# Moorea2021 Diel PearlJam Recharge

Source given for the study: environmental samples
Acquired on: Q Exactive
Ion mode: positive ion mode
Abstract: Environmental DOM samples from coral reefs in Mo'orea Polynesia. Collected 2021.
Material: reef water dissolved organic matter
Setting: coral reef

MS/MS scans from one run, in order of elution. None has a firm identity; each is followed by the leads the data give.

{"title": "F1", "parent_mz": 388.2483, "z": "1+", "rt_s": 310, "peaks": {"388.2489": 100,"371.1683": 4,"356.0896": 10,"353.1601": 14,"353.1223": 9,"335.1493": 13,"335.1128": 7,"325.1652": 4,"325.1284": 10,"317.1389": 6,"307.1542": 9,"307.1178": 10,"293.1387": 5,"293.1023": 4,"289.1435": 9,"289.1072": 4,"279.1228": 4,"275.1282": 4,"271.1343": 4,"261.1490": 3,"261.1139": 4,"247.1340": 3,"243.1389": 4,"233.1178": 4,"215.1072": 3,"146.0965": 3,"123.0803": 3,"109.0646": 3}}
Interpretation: Small ions: 146.0965 C10H12N+, 123.0803 C8H11O+, 109.0646 C7H9O+.

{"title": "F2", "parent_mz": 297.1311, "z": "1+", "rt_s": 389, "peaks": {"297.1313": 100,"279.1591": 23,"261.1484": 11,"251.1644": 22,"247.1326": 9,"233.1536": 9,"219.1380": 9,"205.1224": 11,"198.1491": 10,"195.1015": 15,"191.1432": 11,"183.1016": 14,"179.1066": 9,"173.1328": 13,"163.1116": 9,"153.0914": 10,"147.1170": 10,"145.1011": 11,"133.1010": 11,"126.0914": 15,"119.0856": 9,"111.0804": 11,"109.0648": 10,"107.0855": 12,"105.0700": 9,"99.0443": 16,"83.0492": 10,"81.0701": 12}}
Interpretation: The ion is C13H22NaO6+. This ion alone may not settle the call.
Peak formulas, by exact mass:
297.1313 C13H22NaO6+ (precursor)
205.1224 C13H17O2+ (loss of H5NaO4)
195.1015 C11H15O3+
183.1016 C10H15O3+
179.1066 C11H15O2+
163.1116 C11H15O+
153.0914 C9H13O2+
147.1170 C11H15+
145.1011 C11H13+
133.1010 C10H13+
119.0856 C9H11+
111.0804 C7H11O+
109.0648 C7H9O+
107.0855 C8H11+
105.0700 C8H9+
99.0443 C5H7O2+
83.0492 C5H7O+
81.0701 C6H9+

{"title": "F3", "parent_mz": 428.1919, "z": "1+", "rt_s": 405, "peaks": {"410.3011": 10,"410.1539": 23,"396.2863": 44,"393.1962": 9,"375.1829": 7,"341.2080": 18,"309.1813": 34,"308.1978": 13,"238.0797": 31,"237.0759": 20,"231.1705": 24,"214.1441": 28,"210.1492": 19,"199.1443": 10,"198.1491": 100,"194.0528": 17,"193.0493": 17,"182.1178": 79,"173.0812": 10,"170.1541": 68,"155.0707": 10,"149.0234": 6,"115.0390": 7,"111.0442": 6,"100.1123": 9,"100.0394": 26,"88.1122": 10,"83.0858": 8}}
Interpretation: Ion formula probably C20H30NO9+.
Peak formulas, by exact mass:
308.1978 C18H28O4+•
237.0759 C12H13O5+
214.1441 C11H20NO3+
210.1492 C12H20NO2+
198.1491 C11H20NO2+
193.0493 C10H9O4+
182.1178 C10H16NO2+
173.0812 C8H13O4+
170.1541 C10H20NO+
155.0707 C8H11O3+
149.0234 C8H5O3+
115.0390 C5H7O3+
111.0442 C6H7O2+
83.0858 C6H11+

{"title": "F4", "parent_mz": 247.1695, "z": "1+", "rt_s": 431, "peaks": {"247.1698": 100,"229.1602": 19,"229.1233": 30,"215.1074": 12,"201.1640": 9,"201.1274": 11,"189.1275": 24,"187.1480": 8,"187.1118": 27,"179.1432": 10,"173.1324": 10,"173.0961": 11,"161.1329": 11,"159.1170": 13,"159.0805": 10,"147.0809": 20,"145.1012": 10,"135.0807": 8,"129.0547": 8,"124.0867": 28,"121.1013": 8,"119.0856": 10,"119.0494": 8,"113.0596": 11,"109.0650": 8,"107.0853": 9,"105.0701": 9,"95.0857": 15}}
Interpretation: The ion is C16H23O2+.
Peak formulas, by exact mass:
247.1698 C16H23O2+ (precursor)
201.1640 C15H21+ (loss of CH2O2)
201.1274 C14H17O+ (loss of C2H6O)
189.1275 C13H17O+ (loss of C3H6O)
187.1480 C14H19+ (loss of C2H4O2)
187.1118 C13H15O+ (loss of C3H8O)
179.1432 C12H19O+ (loss of C4H4O)
173.1324 C13H17+ (loss of C3H6O2)
173.0961 C12H13O+ (loss of C4H10O)
161.1329 C12H17+ (loss of C4H6O2)
159.1170 C12H15+ (loss of C4H8O2)
159.0805 C11H11O+ (loss of C5H12O)
147.0809 C10H11O+
145.1012 C11H13+
135.0807 C9H11O+
121.1013 C9H13+
119.0856 C9H11+
119.0494 C8H7O+
113.0596 C6H9O2+
109.0650 C7H9O+
107.0853 C8H11+
105.0701 C8H9+
95.0857 C7H11+

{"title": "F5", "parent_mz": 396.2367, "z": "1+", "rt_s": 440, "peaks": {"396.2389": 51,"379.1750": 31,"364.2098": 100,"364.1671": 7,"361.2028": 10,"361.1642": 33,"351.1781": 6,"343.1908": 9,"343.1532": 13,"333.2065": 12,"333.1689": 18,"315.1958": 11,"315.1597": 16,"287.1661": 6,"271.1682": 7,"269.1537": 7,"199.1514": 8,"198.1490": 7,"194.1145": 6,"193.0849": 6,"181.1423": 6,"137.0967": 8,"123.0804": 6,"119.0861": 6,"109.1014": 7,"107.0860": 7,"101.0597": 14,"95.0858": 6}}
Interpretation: Neutral losses: CH4O to 364.2098. Small ions: 137.0967 C9H13O+, 123.0804 C8H11O+, 119.0861 C9H11+, 109.1014 C8H13+, 107.0860 C8H11+, 101.0597 C5H9O2+, 95.0858 C7H11+.

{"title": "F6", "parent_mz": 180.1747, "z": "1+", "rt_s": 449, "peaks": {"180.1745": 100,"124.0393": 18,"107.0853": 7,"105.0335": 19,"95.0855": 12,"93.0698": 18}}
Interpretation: The ion is C12H22N+. May be an in-source fragment.
Peak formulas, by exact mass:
180.1745 C12H22N+ (precursor)
107.0853 C8H11+ (loss of C4H11N)
95.0855 C7H11+ (loss of C5H11N)
93.0698 C7H9+ (loss of C5H13N)

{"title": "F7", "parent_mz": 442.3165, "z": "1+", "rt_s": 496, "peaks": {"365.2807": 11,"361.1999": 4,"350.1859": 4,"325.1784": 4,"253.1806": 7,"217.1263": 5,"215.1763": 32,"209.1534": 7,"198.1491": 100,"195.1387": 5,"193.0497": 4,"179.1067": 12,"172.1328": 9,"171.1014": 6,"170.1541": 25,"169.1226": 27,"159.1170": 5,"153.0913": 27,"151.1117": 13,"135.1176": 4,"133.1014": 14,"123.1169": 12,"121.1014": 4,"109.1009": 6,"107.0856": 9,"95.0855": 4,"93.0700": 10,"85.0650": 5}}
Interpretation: Ion formula probably C24H44NO6+.
Peak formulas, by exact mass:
253.1806 C15H25O3+
209.1534 C13H21O2+
198.1491 C11H20NO2+
195.1387 C12H19O2+
193.0497 C10H9O4+
179.1067 C11H15O2+
172.1328 C9H18NO2+
171.1014 C9H15O3+
170.1541 C10H20NO+
169.1226 C10H17O2+
159.1170 C12H15+
153.0913 C9H13O2+
151.1117 C10H15O+
135.1176 C10H15+
133.1014 C10H13+
123.1169 C9H15+
121.1014 C9H13+
109.1009 C8H13+
107.0856 C8H11+
95.0855 C7H11+
93.0700 C7H9+
85.0650 C5H9O+

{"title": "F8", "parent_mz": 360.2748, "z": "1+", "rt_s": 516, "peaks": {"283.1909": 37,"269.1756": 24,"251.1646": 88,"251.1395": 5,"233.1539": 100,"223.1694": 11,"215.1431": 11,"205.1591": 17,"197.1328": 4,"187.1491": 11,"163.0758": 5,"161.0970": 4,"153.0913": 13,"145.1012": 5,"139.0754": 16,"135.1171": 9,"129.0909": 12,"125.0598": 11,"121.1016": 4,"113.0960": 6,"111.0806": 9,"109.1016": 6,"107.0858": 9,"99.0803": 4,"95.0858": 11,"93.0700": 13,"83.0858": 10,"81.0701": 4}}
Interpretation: Ion formula probably C19H38NO5+. This ion alone may not settle the call. Some main peaks are unassigned, so the spectrum may be mixed.

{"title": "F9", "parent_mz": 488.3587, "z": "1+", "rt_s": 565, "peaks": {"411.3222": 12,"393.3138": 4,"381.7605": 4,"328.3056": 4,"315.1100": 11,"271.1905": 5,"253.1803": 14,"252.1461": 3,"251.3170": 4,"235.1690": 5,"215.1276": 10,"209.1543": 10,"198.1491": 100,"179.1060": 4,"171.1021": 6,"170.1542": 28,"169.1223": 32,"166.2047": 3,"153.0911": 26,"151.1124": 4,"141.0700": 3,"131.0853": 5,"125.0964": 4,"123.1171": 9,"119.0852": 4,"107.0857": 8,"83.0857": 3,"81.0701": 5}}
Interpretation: The ion is C26H50NO7+. A better scan would help confirm this.
Peak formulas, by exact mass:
271.1905 C15H27O4+
253.1803 C15H25O3+
235.1690 C15H23O2+
215.1276 C11H19O4+
209.1543 C13H21O2+
198.1491 C11H20NO2+
179.1060 C11H15O2+
171.1021 C9H15O3+
170.1542 C10H20NO+
169.1223 C10H17O2+
153.0911 C9H13O2+
151.1124 C10H15O+
131.0853 C10H11+
125.0964 C8H13O+
123.1171 C9H15+
107.0857 C8H11+
81.0701 C6H9+

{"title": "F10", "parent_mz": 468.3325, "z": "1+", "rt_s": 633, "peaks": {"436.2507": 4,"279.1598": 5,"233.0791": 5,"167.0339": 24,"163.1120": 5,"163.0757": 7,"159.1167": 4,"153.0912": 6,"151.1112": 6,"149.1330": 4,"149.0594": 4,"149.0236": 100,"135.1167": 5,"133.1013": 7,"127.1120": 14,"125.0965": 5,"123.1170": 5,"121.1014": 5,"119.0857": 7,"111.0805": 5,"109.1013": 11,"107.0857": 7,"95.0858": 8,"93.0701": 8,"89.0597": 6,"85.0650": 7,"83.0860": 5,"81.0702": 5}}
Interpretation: Ion formula probably C26H46NO6+.
Peak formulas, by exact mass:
279.1598 C16H23O4+
167.0339 C8H7O4+
163.1120 C11H15O+
163.0757 C10H11O2+
159.1167 C12H15+
153.0912 C9H13O2+
151.1112 C10H15O+
149.1330 C11H17+
149.0594 C9H9O2+
149.0236 C8H5O3+
135.1167 C10H15+
133.1013 C10H13+
127.1120 C8H15O+
125.0965 C8H13O+
123.1170 C9H15+
121.1014 C9H13+
119.0857 C9H11+
111.0805 C7H11O+
109.1013 C8H13+
107.0857 C8H11+
95.0858 C7H11+
93.0701 C7H9+
85.0650 C5H9O+
83.0860 C6H11+
81.0702 C6H9+

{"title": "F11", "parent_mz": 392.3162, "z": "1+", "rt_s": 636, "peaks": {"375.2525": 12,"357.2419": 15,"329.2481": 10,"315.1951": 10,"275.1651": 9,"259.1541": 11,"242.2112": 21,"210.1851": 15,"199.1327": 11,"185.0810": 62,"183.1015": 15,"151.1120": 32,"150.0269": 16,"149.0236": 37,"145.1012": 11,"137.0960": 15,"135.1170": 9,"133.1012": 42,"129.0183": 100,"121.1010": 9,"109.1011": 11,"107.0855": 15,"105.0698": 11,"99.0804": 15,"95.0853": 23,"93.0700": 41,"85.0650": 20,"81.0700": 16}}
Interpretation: Small ions: 151.1120 C10H15O+, 145.1012 C11H13+, 137.0960 C9H13O+, 135.1170 C10H15+, 133.1012 C10H13+, 129.0183 C5H5O4+, 121.1010 C9H13+, 109.1011 C8H13+, 107.0855 C8H11+, 105.0698 C8H9+, 99.0804 C6H11O+, 95.0853 C7H11+, 93.0700 C7H9+, 85.0650 C5H9O+, 81.0700 C6H9+.

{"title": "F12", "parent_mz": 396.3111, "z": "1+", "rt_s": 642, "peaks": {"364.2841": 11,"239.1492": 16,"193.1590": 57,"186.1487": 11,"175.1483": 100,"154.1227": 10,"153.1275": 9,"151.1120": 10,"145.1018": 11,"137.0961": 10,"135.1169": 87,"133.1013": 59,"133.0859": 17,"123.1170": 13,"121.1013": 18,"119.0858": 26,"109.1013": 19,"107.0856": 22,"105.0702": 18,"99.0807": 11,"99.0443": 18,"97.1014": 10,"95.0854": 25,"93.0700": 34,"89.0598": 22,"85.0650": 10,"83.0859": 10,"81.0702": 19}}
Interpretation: Likely formula C23H38O4 ([M+NH4]+, ion C23H42NO4+).
Peak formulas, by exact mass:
364.2841 C22H38NO3+ (loss of CH4O)
193.1590 C13H21O+
186.1487 C10H20NO2+
175.1483 C13H19+
154.1227 C9H16NO+
153.1275 C10H17O+
151.1120 C10H15O+
145.1018 C11H13+
137.0961 C9H13O+
135.1169 C10H15+
133.1013 C10H13+
123.1170 C9H15+
121.1013 C9H13+
119.0858 C9H11+
109.1013 C8H13+
107.0856 C8H11+
105.0702 C8H9+
99.0807 C6H11O+
99.0443 C5H7O2+
97.1014 C7H13+
95.0854 C7H11+
93.0700 C7H9+
85.0650 C5H9O+
83.0859 C6H11+
81.0702 C6H9+
